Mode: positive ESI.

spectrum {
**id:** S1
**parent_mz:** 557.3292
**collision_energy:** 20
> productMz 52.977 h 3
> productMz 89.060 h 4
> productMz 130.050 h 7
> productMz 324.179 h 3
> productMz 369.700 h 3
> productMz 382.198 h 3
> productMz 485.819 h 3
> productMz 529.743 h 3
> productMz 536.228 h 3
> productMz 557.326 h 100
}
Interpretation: Low-mass fragments fit 130.050 C5H8NO3+, 89.060 C4H9O2+. Possible markers: 89.060 (polyethylene glycol unit). Formula: undetermined. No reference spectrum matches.

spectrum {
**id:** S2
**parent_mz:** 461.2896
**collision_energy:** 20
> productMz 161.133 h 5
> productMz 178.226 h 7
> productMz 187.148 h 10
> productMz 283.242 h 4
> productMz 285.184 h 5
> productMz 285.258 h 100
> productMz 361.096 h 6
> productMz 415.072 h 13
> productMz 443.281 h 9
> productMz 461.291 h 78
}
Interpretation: Best ion formula, uncertain: C27H41O6+.
Peaks:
  461.291 C27H41O6+ (precursor)
  285.258 C21H33+ (loss of C6H8O6)
  283.242 C21H31+ (loss of C6H10O6)
  187.148 C14H19+
  161.133 C12H17+

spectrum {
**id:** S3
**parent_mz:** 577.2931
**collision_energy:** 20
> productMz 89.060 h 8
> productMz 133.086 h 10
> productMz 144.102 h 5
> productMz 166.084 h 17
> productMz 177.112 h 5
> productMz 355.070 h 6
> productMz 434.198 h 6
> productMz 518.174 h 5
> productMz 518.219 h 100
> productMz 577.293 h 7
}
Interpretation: Neutral losses: C3H9N to 518.219. Low-mass fragments fit 144.102 C7H14NO2+, 89.060 C4H9O2+. Formula: undetermined. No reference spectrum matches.

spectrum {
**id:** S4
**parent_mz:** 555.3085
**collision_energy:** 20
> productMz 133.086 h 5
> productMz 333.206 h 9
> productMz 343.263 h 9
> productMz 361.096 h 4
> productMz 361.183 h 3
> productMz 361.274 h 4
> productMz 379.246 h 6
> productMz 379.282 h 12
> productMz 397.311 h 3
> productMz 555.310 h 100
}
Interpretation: Low-mass fragments fit 133.086 C6H13O3+. Possible markers: 133.086 (polyethylene glycol unit). Formula: undetermined. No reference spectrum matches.

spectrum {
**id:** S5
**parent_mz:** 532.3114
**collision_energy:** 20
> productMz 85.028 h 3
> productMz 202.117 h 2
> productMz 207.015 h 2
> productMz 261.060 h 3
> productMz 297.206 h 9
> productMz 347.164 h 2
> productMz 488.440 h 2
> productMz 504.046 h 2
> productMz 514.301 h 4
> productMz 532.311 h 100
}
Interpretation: Best ion formula, uncertain: C26H46NO10+. A better scan would help confirm this.

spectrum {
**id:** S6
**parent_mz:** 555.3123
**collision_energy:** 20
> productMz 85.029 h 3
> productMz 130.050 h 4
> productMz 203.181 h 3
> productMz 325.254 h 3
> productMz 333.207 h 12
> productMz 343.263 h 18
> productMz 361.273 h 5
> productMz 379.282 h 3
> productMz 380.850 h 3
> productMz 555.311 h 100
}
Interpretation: Low-mass fragments fit 130.050 C5H8NO3+, 85.029 C4H5O2+. Formula: undetermined. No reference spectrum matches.

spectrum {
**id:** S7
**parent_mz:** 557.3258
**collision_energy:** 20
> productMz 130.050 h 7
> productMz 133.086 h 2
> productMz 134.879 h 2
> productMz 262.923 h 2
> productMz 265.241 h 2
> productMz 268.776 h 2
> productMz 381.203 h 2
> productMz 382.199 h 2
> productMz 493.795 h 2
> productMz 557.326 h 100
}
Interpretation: Low-mass fragments fit 133.086 C6H13O3+, 130.050 C5H8NO3+. Possible markers: 133.086 (polyethylene glycol unit). Formula: undetermined. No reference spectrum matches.

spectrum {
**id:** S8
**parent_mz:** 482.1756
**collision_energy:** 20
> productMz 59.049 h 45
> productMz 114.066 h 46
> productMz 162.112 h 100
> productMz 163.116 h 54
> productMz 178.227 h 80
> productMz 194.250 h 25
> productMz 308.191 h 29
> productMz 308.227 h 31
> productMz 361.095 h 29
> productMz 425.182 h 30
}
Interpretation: Low-mass fragments fit 114.066 C4H8N3O+, 59.049 C3H7O+. Formula: undetermined. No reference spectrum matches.

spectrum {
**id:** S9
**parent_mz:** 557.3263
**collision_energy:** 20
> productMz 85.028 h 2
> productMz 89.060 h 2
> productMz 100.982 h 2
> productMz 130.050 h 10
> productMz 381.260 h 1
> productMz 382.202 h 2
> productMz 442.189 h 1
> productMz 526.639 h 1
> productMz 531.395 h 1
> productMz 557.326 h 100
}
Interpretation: Low-mass fragments fit 130.050 C5H8NO3+, 89.060 C4H9O2+, 85.028 C4H5O2+. Possible markers: 89.060 (polyethylene glycol unit). Formula: undetermined. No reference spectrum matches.

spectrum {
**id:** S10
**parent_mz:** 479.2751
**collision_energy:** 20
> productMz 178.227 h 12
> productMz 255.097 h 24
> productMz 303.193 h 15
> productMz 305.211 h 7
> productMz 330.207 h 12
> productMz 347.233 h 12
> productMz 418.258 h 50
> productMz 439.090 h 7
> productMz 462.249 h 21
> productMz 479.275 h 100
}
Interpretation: C25H39N2O7+; most likely C25H39N2O7 as [M]+. No structure assigned. A better scan would help confirm this.
Peaks:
  479.275 C25H39N2O7+ (precursor)
  462.249 C25H36NO7+ (loss of NH3)
  418.258 C24H36NO5+ (loss of CH3NO2)
  347.233 C20H31N2O3+ (loss of C5H8O4)
  330.207 C20H28NO3+ (loss of C5H11NO4)
  305.211 C19H29O3+ (loss of C6H10N2O4)
  255.097 C11H15N2O5+

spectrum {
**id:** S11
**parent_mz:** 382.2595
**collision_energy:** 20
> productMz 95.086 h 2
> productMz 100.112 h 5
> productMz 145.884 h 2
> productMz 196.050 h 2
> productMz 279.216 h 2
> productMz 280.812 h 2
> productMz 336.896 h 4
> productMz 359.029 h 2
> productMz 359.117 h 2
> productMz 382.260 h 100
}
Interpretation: Best ion formula, uncertain: C21H36NO5+.

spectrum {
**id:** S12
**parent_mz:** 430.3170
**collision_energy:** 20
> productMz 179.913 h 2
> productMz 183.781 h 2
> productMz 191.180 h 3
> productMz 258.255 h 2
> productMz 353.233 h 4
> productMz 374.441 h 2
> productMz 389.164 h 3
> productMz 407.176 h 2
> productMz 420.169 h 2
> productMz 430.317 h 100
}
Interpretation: The ion is C23H44NO6+. Another ion of the same compound would help confirm this.

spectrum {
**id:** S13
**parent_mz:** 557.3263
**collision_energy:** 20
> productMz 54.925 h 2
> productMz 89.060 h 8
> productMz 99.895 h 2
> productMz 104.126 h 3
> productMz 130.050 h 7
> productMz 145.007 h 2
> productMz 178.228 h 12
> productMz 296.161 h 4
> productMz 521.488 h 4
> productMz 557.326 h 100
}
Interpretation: Low-mass fragments fit 130.050 C5H8NO3+, 89.060 C4H9O2+. Possible markers: 89.060 (polyethylene glycol unit). Formula: undetermined. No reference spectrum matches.

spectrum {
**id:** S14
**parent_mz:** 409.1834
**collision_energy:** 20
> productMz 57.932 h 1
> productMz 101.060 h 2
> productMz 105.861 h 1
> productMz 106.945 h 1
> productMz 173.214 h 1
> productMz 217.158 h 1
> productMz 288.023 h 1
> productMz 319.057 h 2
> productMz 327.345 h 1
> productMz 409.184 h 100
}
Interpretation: Best ion formula, uncertain: C16H34KO9+. Another ion of the same compound would help confirm this.

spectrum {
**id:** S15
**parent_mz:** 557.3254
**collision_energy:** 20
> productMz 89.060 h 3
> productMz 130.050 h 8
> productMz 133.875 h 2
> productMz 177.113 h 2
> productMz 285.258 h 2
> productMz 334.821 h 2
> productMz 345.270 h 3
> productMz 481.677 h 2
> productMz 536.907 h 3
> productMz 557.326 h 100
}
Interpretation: Low-mass fragments fit 130.050 C5H8NO3+, 89.060 C4H9O2+. Possible markers: 89.060 (polyethylene glycol unit). Formula: undetermined. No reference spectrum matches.

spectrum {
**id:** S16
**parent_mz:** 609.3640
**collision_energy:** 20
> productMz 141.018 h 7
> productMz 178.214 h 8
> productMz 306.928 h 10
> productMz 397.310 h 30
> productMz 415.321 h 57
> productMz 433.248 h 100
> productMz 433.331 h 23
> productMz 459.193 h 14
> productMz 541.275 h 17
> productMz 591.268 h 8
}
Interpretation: C33H53O10+; most likely C33H52O10 as [M+H]+. No structure assigned. Some main peaks are unassigned, so the spectrum may be mixed.

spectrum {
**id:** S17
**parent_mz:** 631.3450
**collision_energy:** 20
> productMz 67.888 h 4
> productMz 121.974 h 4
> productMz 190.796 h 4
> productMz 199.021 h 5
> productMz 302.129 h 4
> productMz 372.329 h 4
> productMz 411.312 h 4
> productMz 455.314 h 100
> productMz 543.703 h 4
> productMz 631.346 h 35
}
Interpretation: C33H52NaO10+; most likely C33H52O10 as [M+Na]+. No structure assigned. Likely class: Steroids and steroid derivatives. A better scan would help confirm this.
Peaks:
  631.346 C33H52NaO10+ (precursor)
  455.314 C27H44NaO4+ (loss of C6H8O6)
  199.021 C6H8NaO6+

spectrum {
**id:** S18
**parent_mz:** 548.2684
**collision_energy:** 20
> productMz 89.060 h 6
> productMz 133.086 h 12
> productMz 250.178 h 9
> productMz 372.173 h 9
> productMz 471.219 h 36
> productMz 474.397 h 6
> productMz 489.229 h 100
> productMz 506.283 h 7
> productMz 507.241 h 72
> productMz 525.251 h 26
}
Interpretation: Low-mass fragments fit 133.086 C6H13O3+, 89.060 C4H9O2+. Formula: undetermined. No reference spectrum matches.

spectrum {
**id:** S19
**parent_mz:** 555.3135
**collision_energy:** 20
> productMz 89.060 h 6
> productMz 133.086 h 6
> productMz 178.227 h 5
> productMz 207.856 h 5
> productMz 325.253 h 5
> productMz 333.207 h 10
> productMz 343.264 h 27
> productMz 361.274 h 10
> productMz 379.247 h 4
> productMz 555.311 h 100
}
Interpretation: Low-mass fragments fit 133.086 C6H13O3+, 89.060 C4H9O2+. Possible markers: 133.086 (polyethylene glycol unit), 89.060 (polyethylene glycol unit). Formula: undetermined. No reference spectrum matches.

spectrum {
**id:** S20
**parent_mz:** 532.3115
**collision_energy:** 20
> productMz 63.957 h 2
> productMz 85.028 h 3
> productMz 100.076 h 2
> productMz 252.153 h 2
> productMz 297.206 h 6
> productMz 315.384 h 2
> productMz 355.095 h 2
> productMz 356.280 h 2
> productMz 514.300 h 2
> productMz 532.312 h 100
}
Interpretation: Best ion formula, uncertain: C26H46NO10+. A better scan would help confirm this.

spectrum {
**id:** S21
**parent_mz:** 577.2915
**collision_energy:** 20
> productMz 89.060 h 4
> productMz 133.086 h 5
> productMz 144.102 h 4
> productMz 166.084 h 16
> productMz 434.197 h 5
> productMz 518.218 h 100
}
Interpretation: Best ion formula, uncertain: C28H46N2NaO7S+.
Peaks:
  518.218 C25H37NNaO7S+ (loss of C3H9N)
  434.197 C21H33NNaO5S+ (loss of C7H13NO2)
  166.084 C7H13NNaO2+
  144.102 C7H14NO2+

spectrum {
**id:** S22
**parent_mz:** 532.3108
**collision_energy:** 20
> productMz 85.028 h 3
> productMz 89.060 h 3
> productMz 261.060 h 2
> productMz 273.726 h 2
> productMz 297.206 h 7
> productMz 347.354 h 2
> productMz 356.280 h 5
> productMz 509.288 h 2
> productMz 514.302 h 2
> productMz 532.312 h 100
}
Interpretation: Best ion formula, uncertain: C26H46NO10+. A better scan would help confirm this.
Peaks:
  532.312 C26H46NO10+ (precursor)
  514.302 C26H44NO9+ (loss of H2O)
  356.280 C20H38NO4+ (loss of C6H8O6)
  297.206 C17H29O4+
  89.060 C4H9O2+
  85.028 C4H5O2+

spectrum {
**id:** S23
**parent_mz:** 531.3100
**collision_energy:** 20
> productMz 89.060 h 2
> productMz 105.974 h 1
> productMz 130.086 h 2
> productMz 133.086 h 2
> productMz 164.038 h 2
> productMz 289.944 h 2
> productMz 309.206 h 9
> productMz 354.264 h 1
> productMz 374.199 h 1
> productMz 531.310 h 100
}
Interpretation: Low-mass fragments fit 133.086 C6H13O3+, 130.086 C6H12NO2+, 89.060 C4H9O2+. Possible markers: 133.086 (polyethylene glycol unit), 89.060 (polyethylene glycol unit). Ranked ion formulas (unconfirmed): C26H47N2O7S+ 0.14. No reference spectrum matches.

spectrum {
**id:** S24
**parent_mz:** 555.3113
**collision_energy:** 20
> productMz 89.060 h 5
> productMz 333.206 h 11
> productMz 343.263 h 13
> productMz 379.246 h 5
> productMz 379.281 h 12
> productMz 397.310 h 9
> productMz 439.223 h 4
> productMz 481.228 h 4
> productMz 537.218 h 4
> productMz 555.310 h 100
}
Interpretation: Low-mass fragments fit 89.060 C4H9O2+. Possible markers: 89.060 (polyethylene glycol unit). Formula: undetermined. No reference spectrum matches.

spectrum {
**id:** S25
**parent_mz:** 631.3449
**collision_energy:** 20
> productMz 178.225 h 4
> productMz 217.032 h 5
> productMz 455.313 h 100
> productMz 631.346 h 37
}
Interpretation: C33H52NaO10+; most likely C33H52O10 as [M+Na]+. No structure assigned. Likely class: Steroids and steroid derivatives.
Peaks:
  631.346 C33H52NaO10+ (precursor)
  455.313 C27H44NaO4+ (loss of C6H8O6)
  217.032 C6H10NaO7+

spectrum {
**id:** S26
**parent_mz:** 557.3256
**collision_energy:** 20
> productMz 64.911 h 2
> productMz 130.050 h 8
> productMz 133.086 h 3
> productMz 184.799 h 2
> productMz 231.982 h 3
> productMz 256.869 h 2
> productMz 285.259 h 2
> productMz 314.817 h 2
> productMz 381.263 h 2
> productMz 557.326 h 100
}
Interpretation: Low-mass fragments fit 133.086 C6H13O3+, 130.050 C5H8NO3+. Possible markers: 133.086 (polyethylene glycol unit). Formula: undetermined. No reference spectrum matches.

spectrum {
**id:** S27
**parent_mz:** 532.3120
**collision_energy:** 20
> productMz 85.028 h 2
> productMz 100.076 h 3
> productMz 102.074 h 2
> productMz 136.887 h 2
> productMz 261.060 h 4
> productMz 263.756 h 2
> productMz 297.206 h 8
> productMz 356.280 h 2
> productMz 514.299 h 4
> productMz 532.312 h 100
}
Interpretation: Best ion formula, uncertain: C26H46NO10+. A better scan would help confirm this.

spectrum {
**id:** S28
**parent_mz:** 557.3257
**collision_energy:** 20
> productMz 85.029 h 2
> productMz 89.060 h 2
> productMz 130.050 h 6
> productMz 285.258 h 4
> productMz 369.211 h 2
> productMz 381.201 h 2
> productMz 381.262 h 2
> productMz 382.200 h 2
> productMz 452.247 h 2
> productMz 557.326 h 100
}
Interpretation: Low-mass fragments fit 130.050 C5H8NO3+, 89.060 C4H9O2+, 85.029 C4H5O2+. Possible markers: 89.060 (polyethylene glycol unit). Formula: undetermined. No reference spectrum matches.

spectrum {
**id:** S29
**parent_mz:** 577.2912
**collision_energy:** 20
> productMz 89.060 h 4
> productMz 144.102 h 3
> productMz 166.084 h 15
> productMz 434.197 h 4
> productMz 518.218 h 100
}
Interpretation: Best ion formula, uncertain: C28H46N2NaO7S+.
Peaks:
  518.218 C25H37NNaO7S+ (loss of C3H9N)
  434.197 C21H33NNaO5S+ (loss of C7H13NO2)
  166.084 C7H13NNaO2+

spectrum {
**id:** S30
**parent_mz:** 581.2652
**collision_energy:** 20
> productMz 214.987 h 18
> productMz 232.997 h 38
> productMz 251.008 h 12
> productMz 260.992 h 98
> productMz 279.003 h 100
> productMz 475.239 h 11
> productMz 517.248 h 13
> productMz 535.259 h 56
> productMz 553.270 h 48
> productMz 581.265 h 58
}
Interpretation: Neutral losses: CO to 553.270, CH2O2 to 535.259, CH2O2 + H2O to 517.248. Ranked ion formulas (unconfirmed): C27H41N4O8S+ 0.09. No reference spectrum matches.

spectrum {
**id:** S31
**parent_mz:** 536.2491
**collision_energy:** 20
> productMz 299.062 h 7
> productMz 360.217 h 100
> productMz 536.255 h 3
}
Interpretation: Best ion formula, uncertain: C27H38NO10+.
Peaks:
  536.255 C27H38NO10+ (precursor)
  360.217 C21H30NO4+ (loss of C6H8O6)

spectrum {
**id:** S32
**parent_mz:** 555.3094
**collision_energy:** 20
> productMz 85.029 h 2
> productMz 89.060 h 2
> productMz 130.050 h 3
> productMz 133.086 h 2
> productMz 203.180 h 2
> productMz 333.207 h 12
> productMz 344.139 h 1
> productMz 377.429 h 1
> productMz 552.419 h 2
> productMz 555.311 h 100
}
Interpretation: Low-mass fragments fit 133.086 C6H13O3+, 130.050 C5H8NO3+, 89.060 C4H9O2+, 85.029 C4H5O2+. Possible markers: 89.060 (polyethylene glycol unit). Formula: undetermined. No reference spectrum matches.

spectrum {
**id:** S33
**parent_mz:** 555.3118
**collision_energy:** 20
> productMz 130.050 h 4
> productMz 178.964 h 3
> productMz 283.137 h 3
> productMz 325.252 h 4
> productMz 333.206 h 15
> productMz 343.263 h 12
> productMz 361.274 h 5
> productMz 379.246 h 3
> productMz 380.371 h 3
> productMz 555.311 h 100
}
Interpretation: Low-mass fragments fit 130.050 C5H8NO3+. Formula: undetermined. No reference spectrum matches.

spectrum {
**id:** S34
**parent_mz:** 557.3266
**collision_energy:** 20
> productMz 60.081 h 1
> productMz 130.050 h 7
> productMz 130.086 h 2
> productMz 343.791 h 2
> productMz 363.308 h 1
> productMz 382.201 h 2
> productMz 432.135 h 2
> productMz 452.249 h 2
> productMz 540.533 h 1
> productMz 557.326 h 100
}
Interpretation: Low-mass fragments fit 130.086 C6H12NO2+, 130.050 C5H8NO3+, 60.081 C3H10N+. Formula: undetermined. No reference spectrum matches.

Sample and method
Organism listed for the study: Homo sapiens
Data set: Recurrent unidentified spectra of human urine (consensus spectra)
